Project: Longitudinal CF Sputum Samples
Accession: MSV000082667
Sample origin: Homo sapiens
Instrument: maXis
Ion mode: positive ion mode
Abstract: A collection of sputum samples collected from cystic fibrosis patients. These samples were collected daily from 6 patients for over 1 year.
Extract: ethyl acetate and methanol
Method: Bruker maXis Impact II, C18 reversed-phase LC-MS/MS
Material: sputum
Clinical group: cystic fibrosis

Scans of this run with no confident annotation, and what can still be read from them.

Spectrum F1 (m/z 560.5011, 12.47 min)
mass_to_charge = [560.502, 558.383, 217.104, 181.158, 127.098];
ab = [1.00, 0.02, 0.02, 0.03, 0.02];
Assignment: A weak lead: Cer 34:1;O2, C34H67NO3, [M+Na]+. Another ion of the same compound would help confirm this. Confidence 0.53.
Annotated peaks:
  m/z 560.502 C34H67NNaO3+ precursor
  m/z 181.158 C12H21O+

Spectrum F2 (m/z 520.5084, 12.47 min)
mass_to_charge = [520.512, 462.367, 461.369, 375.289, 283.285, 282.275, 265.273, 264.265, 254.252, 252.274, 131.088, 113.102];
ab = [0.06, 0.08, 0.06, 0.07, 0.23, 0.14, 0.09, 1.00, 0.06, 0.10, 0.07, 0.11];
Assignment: Composition C34H66NO2+; not identified further. This scan alone may not settle the call. Much of the strong signal is not assigned to this ion.

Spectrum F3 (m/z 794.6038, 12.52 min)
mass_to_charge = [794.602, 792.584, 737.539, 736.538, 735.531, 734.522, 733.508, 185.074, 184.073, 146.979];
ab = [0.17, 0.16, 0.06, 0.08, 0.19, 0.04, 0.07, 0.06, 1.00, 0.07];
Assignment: A weak lead: PC O-38:5, C46H84NO7P, [M+H]+. This scan alone may not settle the call. Confidence 0.69.
Annotated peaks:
  m/z 794.602 C46H85NO7P+ precursor
  m/z 735.531 C43H76O7P+ loss of C3H9N

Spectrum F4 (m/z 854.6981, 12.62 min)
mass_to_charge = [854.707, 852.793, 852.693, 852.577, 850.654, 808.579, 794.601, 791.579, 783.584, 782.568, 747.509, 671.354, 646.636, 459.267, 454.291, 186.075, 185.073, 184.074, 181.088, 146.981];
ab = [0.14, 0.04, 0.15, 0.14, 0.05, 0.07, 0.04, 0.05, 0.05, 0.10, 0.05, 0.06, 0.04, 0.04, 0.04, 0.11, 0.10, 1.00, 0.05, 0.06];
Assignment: Ion formula probably C50H97NO7P+.

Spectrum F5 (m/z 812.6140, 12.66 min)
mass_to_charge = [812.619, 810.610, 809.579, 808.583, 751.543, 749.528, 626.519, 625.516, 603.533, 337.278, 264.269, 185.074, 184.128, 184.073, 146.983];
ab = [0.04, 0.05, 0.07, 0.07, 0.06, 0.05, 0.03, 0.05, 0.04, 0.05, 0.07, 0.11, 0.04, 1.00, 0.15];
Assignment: C46H87NO8P+; most likely C46H86NO8P as [M+H]+. No structure assigned. Class: Glycerophospholipids. Confidence 0.98.
Annotated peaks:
  m/z 812.619 C46H87NO8P+ precursor
  m/z 625.516 C34H74O7P+ loss of C12H13NO
  m/z 264.269 C18H34N+

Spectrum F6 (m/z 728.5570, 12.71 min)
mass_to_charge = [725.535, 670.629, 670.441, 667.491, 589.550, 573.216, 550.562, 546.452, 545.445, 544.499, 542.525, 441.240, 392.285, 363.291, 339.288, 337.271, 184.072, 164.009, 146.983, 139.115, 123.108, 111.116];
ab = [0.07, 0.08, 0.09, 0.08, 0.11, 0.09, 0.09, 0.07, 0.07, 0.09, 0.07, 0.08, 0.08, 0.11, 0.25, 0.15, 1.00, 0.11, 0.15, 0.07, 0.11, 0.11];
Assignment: Ion formula probably C41H79NO7P+.
Annotated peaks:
  m/z 546.452 C34H60NO4+ loss of C7H19O3P
  m/z 363.291 C26H37N+•
  m/z 339.288 C21H39O3+
  m/z 111.116 C8H15+

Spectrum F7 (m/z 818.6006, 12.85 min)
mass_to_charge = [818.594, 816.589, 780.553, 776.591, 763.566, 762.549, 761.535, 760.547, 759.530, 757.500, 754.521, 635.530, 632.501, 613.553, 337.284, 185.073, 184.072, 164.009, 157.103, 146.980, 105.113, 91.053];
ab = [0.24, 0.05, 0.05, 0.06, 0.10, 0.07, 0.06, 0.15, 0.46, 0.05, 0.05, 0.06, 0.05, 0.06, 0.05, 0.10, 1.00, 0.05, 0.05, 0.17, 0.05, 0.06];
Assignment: Probably PC O-40:7, C48H84NO7P, as [M+H]+. This scan alone may not settle the call. Confidence 0.78.
Annotated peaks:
  m/z 776.591 C46H83NO6P+ loss of C2H2O
  m/z 763.566 C48H78NO4P+•
  m/z 759.530 C45H76O7P+ loss of C3H9N
  m/z 632.501 C35H71NO6P+ loss of C13H14O
  m/z 613.553 C41H73O3+
  m/z 91.053 C7H7+

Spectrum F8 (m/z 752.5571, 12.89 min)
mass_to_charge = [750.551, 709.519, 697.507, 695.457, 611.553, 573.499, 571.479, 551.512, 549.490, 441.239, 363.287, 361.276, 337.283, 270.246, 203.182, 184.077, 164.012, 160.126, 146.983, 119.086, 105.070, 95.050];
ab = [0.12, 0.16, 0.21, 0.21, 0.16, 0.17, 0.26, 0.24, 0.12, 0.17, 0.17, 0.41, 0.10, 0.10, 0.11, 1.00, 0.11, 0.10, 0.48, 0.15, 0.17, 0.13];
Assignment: Ion formula probably C43H79NO7P+.

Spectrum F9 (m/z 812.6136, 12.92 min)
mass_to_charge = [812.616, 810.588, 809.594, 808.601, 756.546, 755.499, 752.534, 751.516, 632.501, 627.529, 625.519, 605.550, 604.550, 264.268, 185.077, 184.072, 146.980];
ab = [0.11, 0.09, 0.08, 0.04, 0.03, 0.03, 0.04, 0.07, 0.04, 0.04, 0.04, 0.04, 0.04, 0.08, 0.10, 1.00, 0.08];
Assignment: C46H87NO8P+; most likely C46H86NO8P as [M+H]+. No structure assigned. Class: Glycerophospholipids. Confidence 0.88.
Annotated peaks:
  m/z 812.616 C46H87NO8P+ precursor
  m/z 605.550 C39H73O4+
  m/z 264.268 C18H34N+

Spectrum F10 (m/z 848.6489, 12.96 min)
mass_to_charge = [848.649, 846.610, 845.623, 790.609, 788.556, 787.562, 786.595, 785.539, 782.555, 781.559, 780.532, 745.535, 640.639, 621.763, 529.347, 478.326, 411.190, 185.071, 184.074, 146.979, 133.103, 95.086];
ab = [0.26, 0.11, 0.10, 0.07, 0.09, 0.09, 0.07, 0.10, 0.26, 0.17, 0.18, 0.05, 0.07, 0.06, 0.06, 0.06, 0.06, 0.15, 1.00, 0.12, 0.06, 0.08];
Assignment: Ion formula probably C50H91NO7P+. This scan alone may not settle the call.

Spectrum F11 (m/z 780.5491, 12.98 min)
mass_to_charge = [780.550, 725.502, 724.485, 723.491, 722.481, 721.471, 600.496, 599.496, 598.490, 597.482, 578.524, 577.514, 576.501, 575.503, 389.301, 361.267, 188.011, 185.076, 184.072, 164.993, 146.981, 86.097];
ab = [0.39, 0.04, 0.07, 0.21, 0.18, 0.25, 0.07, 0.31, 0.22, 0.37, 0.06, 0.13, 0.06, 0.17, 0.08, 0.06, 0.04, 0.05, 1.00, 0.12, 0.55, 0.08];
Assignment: Ion formula probably C42H80NNaO8P+. Class: Glycerophospholipids. Confidence 0.62.
Annotated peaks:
  m/z 780.550 C42H80NNaO8P+ precursor
  m/z 724.485 C38H72NNaO8P+ loss of C4H8
  m/z 723.491 C39H73NaO8P+ loss of C3H7N
  m/z 722.481 C39H72NaO8P+•
  m/z 598.490 C33H70NNaO4P+ loss of C9H10O4
  m/z 577.514 C35H70NaO4+
  m/z 575.503 C37H67O4+
  m/z 389.301 C23H42NaO3+
  m/z 164.993 C2H7NaO5P+
  m/z 146.981 C2H5NaO4P+
  m/z 86.097 C5H12N+

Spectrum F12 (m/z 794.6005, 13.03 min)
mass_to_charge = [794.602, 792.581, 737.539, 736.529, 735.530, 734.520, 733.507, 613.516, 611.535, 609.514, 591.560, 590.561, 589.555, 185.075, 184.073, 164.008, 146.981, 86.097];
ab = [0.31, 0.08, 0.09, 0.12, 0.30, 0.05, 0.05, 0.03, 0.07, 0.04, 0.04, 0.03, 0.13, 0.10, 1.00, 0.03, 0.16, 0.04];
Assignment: A weak lead: PC O-38:5, C46H84NO7P, [M+H]+. This scan alone may not settle the call. Confidence 0.69.
Annotated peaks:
  m/z 794.602 C46H85NO7P+ precursor
  m/z 735.530 C43H76O7P+ loss of C3H9N
  m/z 589.555 C39H73O3+

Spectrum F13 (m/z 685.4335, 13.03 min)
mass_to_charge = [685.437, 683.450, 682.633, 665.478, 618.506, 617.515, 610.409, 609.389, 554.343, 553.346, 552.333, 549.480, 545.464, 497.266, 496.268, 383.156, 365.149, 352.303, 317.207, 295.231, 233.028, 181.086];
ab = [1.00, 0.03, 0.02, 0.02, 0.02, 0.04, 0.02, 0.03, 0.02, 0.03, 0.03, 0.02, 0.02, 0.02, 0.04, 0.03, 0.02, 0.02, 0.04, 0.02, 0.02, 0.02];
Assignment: Composition C42H63NaO4P+; not identified further. Another ion of the same compound would help confirm this.

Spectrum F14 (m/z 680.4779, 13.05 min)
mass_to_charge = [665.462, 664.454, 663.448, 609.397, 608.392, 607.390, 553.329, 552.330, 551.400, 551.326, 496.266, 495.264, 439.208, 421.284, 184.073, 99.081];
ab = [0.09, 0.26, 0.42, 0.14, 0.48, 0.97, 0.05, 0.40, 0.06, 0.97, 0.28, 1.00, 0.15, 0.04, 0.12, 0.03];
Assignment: [M+NH4]+ of C42H63O4P; best candidate, uncertain: Tris(2,4-di-tert-butylphenyl)phosphate, CC(C)(C)c1ccc(OP(=O)(Oc2ccc(C(C)(C)C)cc2C(C)(C)C)Oc2ccc(C(C)(C)C)cc2C(C)(C)C)c(C(C)(C)C)c1. Class: Organic phosphoric acids and derivatives. Confidence 0.63.
Annotated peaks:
  m/z 607.390 C38H56O4P+ loss of C4H11N
  m/z 551.326 C34H48O4P+ loss of C8H19N
  m/z 495.264 C30H40O4P+ loss of C12H27N
Candidates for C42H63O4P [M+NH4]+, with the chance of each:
  0.63 Tris(2,4-di-tert-butylphenyl)phosphate, CC(C)(C)c1ccc(OP(=O)(Oc2ccc(C(C)(C)C)cc2C(C)(C)C)Oc2ccc(C(C)(C)C)cc2C(C)(C)C)c(C(C)(C)C)c1
  0.37 not listed

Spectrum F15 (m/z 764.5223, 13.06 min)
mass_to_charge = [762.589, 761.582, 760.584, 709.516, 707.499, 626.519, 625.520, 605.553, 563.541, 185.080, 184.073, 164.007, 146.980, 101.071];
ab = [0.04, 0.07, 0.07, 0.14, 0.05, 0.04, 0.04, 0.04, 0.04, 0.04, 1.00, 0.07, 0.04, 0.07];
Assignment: Ion formula probably C43H75NO8P+.
Annotated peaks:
  m/z 709.516 C41H74O7P+ loss of C2HNO
  m/z 707.499 C41H72O7P+ loss of C2H3NO
  m/z 625.520 C41H69O4+ loss of C2H6NO4P
  m/z 185.080 C9H13O4+

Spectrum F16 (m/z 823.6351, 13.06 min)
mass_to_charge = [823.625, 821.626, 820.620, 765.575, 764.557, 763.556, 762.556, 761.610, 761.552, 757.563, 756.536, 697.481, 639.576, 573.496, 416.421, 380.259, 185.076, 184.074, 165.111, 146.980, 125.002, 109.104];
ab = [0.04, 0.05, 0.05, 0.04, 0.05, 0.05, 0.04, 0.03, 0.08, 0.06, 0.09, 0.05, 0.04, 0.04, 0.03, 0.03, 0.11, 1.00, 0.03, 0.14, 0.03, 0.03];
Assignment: Probably PC O-40:5, C48H88NO7P, as [M+H]+. What was isolated is the M+1 isotope of that ion. Confidence 0.72.

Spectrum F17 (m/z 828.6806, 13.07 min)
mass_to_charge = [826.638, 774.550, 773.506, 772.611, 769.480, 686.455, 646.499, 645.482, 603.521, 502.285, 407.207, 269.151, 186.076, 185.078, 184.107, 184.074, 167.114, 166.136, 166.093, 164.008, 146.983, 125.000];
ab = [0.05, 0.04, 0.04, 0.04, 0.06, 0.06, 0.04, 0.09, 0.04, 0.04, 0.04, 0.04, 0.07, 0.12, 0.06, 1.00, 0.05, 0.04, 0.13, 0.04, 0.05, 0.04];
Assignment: Ion formula probably C48H95NO7P+.

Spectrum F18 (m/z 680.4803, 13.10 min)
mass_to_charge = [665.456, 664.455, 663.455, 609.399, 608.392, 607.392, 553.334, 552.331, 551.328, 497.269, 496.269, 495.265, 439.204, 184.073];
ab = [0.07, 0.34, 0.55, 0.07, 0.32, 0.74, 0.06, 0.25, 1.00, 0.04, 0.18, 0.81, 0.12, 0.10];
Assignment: [M+NH4]+ of C42H63O4P; best candidate, uncertain: Tris(2,4-di-tert-butylphenyl)phosphate, CC(C)(C)c1ccc(OP(=O)(Oc2ccc(C(C)(C)C)cc2C(C)(C)C)Oc2ccc(C(C)(C)C)cc2C(C)(C)C)c(C(C)(C)C)c1. Class: Organic phosphoric acids and derivatives. Confidence 0.63.
Annotated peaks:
  m/z 607.392 C38H56O4P+ loss of C4H11N
  m/z 551.328 C34H48O4P+ loss of C8H19N
  m/z 495.265 C30H40O4P+ loss of C12H27N
  m/z 439.204 C26H32O4P+
Candidates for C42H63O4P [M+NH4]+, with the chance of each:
  0.63 Tris(2,4-di-tert-butylphenyl)phosphate, CC(C)(C)c1ccc(OP(=O)(Oc2ccc(C(C)(C)C)cc2C(C)(C)C)Oc2ccc(C(C)(C)C)cc2C(C)(C)C)c(C(C)(C)C)c1
  0.37 not listed

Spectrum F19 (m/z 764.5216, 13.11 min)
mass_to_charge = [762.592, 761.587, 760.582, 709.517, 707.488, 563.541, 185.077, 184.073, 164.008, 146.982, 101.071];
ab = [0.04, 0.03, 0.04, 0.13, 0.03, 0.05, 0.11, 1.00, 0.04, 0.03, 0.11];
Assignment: Ion formula probably C43H75NO8P+.
Annotated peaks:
  m/z 709.517 C41H74O7P+ loss of C2HNO

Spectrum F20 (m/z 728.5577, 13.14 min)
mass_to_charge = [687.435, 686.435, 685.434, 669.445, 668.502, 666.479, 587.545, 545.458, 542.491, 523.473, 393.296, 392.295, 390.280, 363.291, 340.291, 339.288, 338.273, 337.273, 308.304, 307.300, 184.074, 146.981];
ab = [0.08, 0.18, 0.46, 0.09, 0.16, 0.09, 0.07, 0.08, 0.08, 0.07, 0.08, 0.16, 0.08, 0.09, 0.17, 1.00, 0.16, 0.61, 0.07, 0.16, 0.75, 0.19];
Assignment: Ion formula probably C41H79NO7P+. Confidence 0.80.
Annotated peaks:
  m/z 668.502 C38H71NO6P+ loss of C3H8O
  m/z 542.491 C36H64NO2+ loss of C5H15O5P
  m/z 523.473 C33H63O4+
  m/z 392.295 C27H38NO+
  m/z 390.280 C27H36NO+
  m/z 339.288 C21H39O3+
  m/z 337.273 C21H37O3+
  m/z 307.300 C21H39O+

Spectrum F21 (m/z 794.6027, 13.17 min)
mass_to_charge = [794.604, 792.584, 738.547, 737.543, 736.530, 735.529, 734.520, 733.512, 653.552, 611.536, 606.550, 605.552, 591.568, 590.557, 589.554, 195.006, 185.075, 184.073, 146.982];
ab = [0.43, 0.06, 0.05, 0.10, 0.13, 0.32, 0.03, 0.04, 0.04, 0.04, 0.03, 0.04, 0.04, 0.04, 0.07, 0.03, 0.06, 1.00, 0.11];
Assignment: Probably PC O-38:5, C46H84NO7P, as [M+H]+. This scan alone may not settle the call. Confidence 0.75.
Annotated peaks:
  m/z 794.604 C46H85NO7P+ precursor
  m/z 737.543 C43H78O7P+ loss of C3H7N
  m/z 735.529 C43H76O7P+ loss of C3H9N
  m/z 611.536 C41H71O3+ loss of C5H14NO4P
  m/z 591.568 C39H75O3+
  m/z 589.554 C39H73O3+

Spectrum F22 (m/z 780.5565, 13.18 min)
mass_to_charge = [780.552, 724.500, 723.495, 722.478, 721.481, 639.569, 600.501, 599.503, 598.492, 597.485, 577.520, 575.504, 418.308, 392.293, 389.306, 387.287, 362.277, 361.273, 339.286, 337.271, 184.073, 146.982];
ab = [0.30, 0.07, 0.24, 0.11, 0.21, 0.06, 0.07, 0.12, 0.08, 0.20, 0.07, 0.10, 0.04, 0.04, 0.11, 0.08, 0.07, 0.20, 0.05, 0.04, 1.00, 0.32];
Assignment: A weak lead: PC 36:5, C44H78NO8P, [M+H]+. This scan alone may not settle the call. Confidence 0.59.
Annotated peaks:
  m/z 780.552 C44H79NO8P+ precursor
  m/z 723.495 C41H72O8P+ loss of C3H7N
  m/z 721.481 C41H70O8P+ loss of C3H9N
  m/z 639.569 C43H75O3+ loss of CH4NO5P
  m/z 599.503 C39H67O4+ loss of C5H12NO4P
  m/z 598.492 C35H69NO4P+ loss of C9H10O4
  m/z 392.293 C27H38NO+
  m/z 389.306 C28H39N+•
  m/z 387.287 C25H39O3+
  m/z 361.273 C23H37O3+

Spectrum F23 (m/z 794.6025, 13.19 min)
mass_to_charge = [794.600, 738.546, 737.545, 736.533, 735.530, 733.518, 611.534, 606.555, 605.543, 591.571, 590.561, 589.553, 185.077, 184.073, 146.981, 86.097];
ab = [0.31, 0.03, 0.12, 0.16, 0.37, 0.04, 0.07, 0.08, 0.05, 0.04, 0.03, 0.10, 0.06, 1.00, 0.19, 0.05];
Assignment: Probably PC O-38:5, C46H84NO7P, as [M+H]+. This scan alone may not settle the call. Confidence 0.75.
Annotated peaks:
  m/z 794.600 C46H85NO7P+ precursor
  m/z 737.545 C43H78O7P+ loss of C3H7N
  m/z 735.530 C43H76O7P+ loss of C3H9N
  m/z 606.555 C35H77NO4P+ loss of C11H8O3
  m/z 589.553 C39H73O3+
